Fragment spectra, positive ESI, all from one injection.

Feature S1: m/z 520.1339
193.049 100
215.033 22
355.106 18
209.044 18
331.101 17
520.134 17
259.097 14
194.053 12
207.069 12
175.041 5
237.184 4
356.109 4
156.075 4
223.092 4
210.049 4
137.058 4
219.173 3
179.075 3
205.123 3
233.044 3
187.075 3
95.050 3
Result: Candidate ion formulas, none certain: C24H23N3NaO9+, score 0.08. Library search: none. Elutes at 1.7 min.

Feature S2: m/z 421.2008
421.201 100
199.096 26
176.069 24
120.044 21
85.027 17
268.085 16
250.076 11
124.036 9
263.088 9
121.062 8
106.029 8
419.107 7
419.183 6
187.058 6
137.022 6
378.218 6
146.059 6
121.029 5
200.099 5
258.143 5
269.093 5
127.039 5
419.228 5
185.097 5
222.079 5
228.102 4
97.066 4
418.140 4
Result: Fragments with one fitting formula: 127.039 C6H7O3+. Formula: undetermined. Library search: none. Elutes at 1.9 min.

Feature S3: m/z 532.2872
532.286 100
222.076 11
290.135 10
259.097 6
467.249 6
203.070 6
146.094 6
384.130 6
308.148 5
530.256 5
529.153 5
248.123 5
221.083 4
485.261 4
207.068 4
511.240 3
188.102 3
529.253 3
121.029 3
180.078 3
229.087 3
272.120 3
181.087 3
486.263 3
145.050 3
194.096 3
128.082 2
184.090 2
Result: Fragments with one fitting formula: 128.082 C5H10N3O+. Formula: undetermined. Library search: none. Elutes at 2.3 min.

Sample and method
Organism: Citrus sinensis
MS platform: maXis 4G
Preparation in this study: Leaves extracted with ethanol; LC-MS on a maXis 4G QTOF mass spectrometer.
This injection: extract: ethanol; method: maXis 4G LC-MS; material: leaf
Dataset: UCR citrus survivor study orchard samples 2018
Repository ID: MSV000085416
